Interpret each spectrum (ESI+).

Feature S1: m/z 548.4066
- 155.0105 | 0.06 = C3H8O5P+
- 376.3940 | 1.00 = C26H50N+
- 394.4042 | 0.46 = C26H52NO+
- 474.3709 | 0.13 = C26H53NO4P+ loss of C3H6O2
- 530.3967 | 0.24 = C29H57NO5P+ loss of H2O
- 548.4067 | 0.27 = C29H59NO6P+ precursor
Annotation: Probably LPE O-24:2, C29H58NO6P, as [M+H]+. This scan alone may not settle the call. Retention time: 2482 s.

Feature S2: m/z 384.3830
- 103.0754 | 0.19 = C5H11O2+
- 128.9537 | 0.04
- 198.1870 | 0.03
- 282.2827 | 0.03
- 310.3108 | 0.46 = C20H40NO+ loss of C4H10O
- 323.3304 | 0.23 = C22H43O+ loss of C2H7NO
- 356.3888 | 0.05 = C23H50NO+ loss of CO
- 366.3730 | 1.00 = C24H48NO+ loss of H2O
- 384.3866 | 0.14 = C24H50NO2+ precursor
Annotation: A weak lead: NAE 22:0, C24H49NO2, [M+H]+. Retention time: 2492 s.

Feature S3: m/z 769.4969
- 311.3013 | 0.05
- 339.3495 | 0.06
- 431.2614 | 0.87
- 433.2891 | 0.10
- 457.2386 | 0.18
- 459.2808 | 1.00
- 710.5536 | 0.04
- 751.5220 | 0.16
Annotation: Tentative composition C40H75NaO10P+. This ion alone may not settle the call. Retention time: 2521 s.

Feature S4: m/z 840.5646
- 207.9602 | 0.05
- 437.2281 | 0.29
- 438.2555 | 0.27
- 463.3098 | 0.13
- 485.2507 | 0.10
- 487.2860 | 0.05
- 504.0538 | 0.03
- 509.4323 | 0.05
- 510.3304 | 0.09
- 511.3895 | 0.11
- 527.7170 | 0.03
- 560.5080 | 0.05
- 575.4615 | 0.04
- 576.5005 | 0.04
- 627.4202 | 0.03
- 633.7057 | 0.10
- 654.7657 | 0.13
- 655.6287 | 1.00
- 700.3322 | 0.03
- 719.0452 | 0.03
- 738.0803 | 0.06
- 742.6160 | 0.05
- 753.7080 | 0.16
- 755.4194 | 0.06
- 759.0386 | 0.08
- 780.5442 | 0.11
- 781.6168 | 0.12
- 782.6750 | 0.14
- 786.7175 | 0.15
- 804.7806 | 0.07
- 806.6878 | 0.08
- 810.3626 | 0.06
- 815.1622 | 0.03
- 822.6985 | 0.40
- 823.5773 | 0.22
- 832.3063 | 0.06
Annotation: Tentative composition C46H81NO10P+. What was isolated is the M+2 isotope of that ion. Retention time: 2544 s.

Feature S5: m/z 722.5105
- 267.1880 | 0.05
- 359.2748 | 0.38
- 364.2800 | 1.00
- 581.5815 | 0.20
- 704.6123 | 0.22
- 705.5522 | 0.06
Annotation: Composition C41H73NO7P+; not identified further. This scan alone may not settle the call. Retention time: 2552 s.

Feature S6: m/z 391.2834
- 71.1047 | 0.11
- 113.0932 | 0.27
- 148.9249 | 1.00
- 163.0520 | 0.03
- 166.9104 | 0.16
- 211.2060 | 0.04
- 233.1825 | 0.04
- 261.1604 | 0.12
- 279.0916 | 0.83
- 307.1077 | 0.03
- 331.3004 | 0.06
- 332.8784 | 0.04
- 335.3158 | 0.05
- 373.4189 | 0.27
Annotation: Tentative composition C24H39O4+. Some main peaks are unassigned, so the spectrum may be mixed. Retention time: 2562 s.

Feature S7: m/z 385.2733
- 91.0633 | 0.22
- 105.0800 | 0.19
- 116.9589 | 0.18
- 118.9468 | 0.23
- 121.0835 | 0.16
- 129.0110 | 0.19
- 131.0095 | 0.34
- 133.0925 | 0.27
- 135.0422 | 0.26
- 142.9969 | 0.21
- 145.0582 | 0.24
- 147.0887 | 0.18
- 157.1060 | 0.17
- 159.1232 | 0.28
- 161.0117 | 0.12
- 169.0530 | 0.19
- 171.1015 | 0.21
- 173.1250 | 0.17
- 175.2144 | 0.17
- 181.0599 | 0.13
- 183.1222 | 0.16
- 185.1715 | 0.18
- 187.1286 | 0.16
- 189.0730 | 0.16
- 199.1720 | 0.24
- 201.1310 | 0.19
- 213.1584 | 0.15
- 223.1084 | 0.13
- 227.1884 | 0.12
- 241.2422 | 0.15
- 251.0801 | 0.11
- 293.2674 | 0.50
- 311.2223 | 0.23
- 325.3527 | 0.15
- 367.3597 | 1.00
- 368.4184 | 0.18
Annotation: Composition C25H37O3+; not identified further. This scan alone may not settle the call. Some main peaks are unassigned, so the spectrum may be mixed. Retention time: 2571 s.

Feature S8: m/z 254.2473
- 95.0855 | 0.03 = C7H11+
- 97.0645 | 0.02 = C6H9O+
- 97.1011 | 0.05 = C7H13+
- 100.0757 | 0.03 = C5H10NO+
- 107.0853 | 0.02 = C8H11+
- 109.1012 | 0.04 = C8H13+
- 111.0804 | 0.02 = C7H11O+
- 111.1169 | 0.02 = C8H15+
- 114.0914 | 0.06 = C6H12NO+
- 121.1014 | 0.03 = C9H13+
- 123.1169 | 0.04 = C9H15+
- 125.0962 | 0.02 = C8H13O+
- 125.1327 | 0.01 = C9H17+
- 127.1119 | 0.01
- 128.1072 | 0.04 = C7H14NO+
- 135.1170 | 0.06 = C10H15+
- 137.1326 | 0.03 = C10H17+
- 139.1121 | 0.02 = C9H15O+
- 142.1229 | 0.04 = C8H16NO+
- 149.1328 | 0.05
- 153.1278 | 0.02 = C10H17O+
- 156.1385 | 0.03 = C9H18NO+ loss of C7H14
- 163.1484 | 0.04
- 167.1432 | 0.01 = C11H19O+ loss of C5H13N
- 170.1542 | 0.03 = C10H20NO+ loss of C6H12
- 177.1639 | 0.01 = C13H21+ loss of C3H11NO
- 181.1591 | 0.01 = C12H21O+ loss of C4H11N
- 184.1699 | 0.02 = C11H22NO+ loss of C5H10
- 198.1856 | 0.02 = C12H24NO+ loss of C4H8
- 212.2013 | 0.01
- 219.2111 | 0.26 = C16H27+ loss of H2O + NH3
- 237.2216 | 0.25 = C16H29O+ loss of NH3
- 254.2481 | 1.00 = C16H32NO+ precursor
Annotation: A weak lead: FA 16:1 amide, C16H31NO, [M+H]+. Retention time: 2584 s.

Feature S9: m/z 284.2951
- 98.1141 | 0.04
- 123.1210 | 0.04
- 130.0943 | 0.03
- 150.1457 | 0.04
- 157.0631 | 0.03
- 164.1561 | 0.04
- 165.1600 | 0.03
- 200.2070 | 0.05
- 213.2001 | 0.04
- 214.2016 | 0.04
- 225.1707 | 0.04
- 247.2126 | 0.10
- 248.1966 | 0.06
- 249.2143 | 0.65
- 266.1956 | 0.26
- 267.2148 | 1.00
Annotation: Tentative composition C18H38NO+. This scan alone may not settle the call. Some main peaks are unassigned, so the spectrum may be mixed. Retention time: 2589 s.

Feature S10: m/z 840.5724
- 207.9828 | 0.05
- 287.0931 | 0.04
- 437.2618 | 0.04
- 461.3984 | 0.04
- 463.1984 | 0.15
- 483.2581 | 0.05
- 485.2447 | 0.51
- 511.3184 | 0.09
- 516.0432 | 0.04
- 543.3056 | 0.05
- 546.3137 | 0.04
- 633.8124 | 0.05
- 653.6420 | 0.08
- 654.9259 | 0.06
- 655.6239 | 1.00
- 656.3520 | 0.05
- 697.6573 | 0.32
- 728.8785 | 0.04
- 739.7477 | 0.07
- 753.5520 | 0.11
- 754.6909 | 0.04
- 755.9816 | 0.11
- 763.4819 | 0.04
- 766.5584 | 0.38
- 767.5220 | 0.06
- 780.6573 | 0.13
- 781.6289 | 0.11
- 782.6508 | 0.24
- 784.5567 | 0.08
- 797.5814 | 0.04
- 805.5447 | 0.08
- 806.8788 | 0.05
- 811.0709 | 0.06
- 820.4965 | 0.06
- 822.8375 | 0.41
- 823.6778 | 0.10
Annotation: Tentative composition C46H83NO10P+. Retention time: 2659 s.

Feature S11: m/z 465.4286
- 95.0854 | 0.45 = C7H11+
- 97.1010 | 0.96 = C7H13+
- 109.1011 | 0.48 = C8H13+
- 111.1168 | 0.70 = C8H15+
- 113.0961 | 0.09 = C7H13O+
- 121.1013 | 0.13 = C9H13+
- 123.1168 | 0.35 = C9H15+
- 125.1326 | 0.29 = C9H17+
- 127.1117 | 0.07 = C8H15O+
- 135.1169 | 0.17 = C10H15+
- 137.1325 | 0.23 = C10H17+
- 139.1119 | 0.10 = C9H15O+
- 139.1484 | 0.07 = C10H19+
- 149.1327 | 0.14 = C11H17+
- 151.1484 | 0.14 = C11H19+
- 153.1275 | 0.11 = C10H17O+
- 161.1327 | 0.07 = C12H17+
- 163.1485 | 0.11 = C12H19+
- 165.1639 | 0.11 = C12H21+
- 167.1430 | 0.09 = C11H19O+
- 175.1483 | 0.07 = C13H19+
- 177.1636 | 0.09 = C13H21+
- 179.1793 | 0.09 = C13H23+
- 181.1586 | 0.06 = C12H21O+
- 191.1793 | 0.07 = C14H23+
- 195.1754 | 0.07 = C13H23O+
- 235.2057 | 0.07 = C16H27O+
- 263.2369 | 0.08 = C18H31O+
- 305.2843 | 0.07 = C21H37O+
- 347.3671 | 0.24 = C25H47+
- 357.3516 | 0.37
- 365.3778 | 0.46 = C25H49O+
- 375.3624 | 1.00 = C26H47O+ loss of C4H10O2
- 393.3730 | 0.73 = C26H49O2+ loss of C4H8O
- 411.3841 | 0.20 = C26H51O3+ loss of C4H6
- 465.4311 | 0.39 = C30H57O3+ precursor
Annotation: Tentative composition C30H57O3+. Retention time: 2705 s.

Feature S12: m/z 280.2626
- 95.0854 | 0.18 = C7H11+
- 97.1010 | 0.10 = C7H13+
- 100.0756 | 0.05 = C5H10NO+
- 107.0855 | 0.05 = C8H11+
- 109.1011 | 0.19 = C8H13+
- 111.1166 | 0.04 = C8H15+
- 114.0914 | 0.09 = C6H12NO+
- 119.0855 | 0.04 = C9H11+
- 121.1013 | 0.08 = C9H13+
- 123.1168 | 0.12 = C9H15+
- 128.1071 | 0.10 = C7H14NO+
- 133.1014 | 0.09 = C10H13+
- 135.1170 | 0.09 = C10H15+
- 137.1327 | 0.09 = C10H17+
- 139.1124 | 0.04
- 142.1229 | 0.07 = C8H16NO+
- 147.1170 | 0.11 = C11H15+
- 149.1328 | 0.13 = C11H17+
- 151.1119 | 0.04
- 151.1483 | 0.08 = C11H19+
- 156.1386 | 0.07 = C9H18NO+
- 161.1328 | 0.11
- 163.1483 | 0.10 = C12H19+
- 165.1640 | 0.11 = C12H21+
- 167.1431 | 0.04 = C11H19O+
- 170.1539 | 0.06 = C10H20NO+
- 175.1485 | 0.10
- 179.1796 | 0.09 = C13H23+
- 184.1698 | 0.07 = C11H22NO+ loss of C7H12
- 189.1642 | 0.05
- 198.1860 | 0.05 = C12H24NO+ loss of C6H10
- 219.2107 | 0.04 = C16H27+ loss of C2H7NO
- 221.2271 | 0.06 = C16H29+ loss of C2H5NO
- 245.2266 | 0.76 = C18H29+ loss of H2O + NH3
- 263.2372 | 1.00 = C18H31O+ loss of NH3
- 280.2637 | 0.97 = C18H34NO+ precursor
Annotation: Probably FA 18:2 amide, C18H33NO, as [M+H]+. Retention time: 2734 s.

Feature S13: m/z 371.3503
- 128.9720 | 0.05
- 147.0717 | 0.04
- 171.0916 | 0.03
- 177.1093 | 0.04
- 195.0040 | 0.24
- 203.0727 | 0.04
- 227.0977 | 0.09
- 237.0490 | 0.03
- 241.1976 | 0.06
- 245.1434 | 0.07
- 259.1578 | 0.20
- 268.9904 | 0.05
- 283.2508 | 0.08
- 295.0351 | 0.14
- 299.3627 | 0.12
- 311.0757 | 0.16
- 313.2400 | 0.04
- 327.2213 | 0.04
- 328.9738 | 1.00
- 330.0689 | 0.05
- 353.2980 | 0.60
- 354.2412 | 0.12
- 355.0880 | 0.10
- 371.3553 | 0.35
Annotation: Tentative composition C23H47O3+. This scan alone may not settle the call. Some main peaks are unassigned, so the spectrum may be mixed. Retention time: 2744 s.

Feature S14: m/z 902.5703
- 286.9618 | 0.21
- 455.3524 | 1.00 = C30H47O3+
- 456.3744 | 0.97
- 469.4048 | 0.90 = C32H53O2+
- 470.3598 | 0.93 = C23H53NO6P+
- 475.3219 | 0.07 = C32H43O3+
- 571.2210 | 0.07
- 594.5045 | 0.06
- 624.3488 | 0.09 = C29H55NO11P+
- 638.8063 | 0.07
- 639.6806 | 0.07
- 642.6410 | 0.06
- 644.2421 | 0.06
- 665.5618 | 0.05 = C41H78O4P+
- 709.0883 | 0.29
- 717.7142 | 0.08
- 723.5556 | 0.11
- 726.5760 | 0.07
- 782.6712 | 0.23
- 800.8782 | 0.07
- 801.8231 | 0.09
- 817.6133 | 0.46
- 819.4750 | 0.06
- 842.6785 | 0.25
- 843.5546 | 0.14
- 844.5038 | 0.44
- 845.7140 | 0.10
- 847.6321 | 0.08
- 849.5573 | 0.07
- 860.4766 | 0.08
- 867.0548 | 0.06
- 880.5558 | 0.08
- 883.8101 | 0.08
- 884.6932 | 0.31
- 885.5892 | 0.30
- 886.5977 | 0.10
Annotation: Tentative composition C47H85NO13P+. Class: Glycerophospholipids. This ion alone may not settle the call. Retention time: 2789 s.

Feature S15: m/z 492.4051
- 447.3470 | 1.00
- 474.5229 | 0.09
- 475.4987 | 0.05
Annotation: Candidate ion formulas, none certain: C30H54NO4+, score 0.12. Retention time: 2796 s.

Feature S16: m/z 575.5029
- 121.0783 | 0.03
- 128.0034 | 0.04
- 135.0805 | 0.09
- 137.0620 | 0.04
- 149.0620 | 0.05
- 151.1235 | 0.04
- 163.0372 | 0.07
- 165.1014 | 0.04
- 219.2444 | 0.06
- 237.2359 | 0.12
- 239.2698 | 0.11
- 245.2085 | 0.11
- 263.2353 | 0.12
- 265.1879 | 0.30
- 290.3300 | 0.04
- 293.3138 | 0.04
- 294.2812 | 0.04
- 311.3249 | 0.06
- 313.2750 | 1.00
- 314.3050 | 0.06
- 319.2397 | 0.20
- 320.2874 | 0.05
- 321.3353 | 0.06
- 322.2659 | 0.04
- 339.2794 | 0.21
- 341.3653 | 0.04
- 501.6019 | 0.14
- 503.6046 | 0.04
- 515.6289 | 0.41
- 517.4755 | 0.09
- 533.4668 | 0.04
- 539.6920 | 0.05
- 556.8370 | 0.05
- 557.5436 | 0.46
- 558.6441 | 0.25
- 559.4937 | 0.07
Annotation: Composition C37H67O4+; not identified further. This scan alone may not settle the call. Retention time: 2798 s.

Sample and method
Species: Homo sapiens
Instrument: LTQ Orbitrap Velos
Time: 12 hours
Material: Calu-3 2B4 cells
Method: lipidomics, positive mode
Treatment: mock infection
Dataset: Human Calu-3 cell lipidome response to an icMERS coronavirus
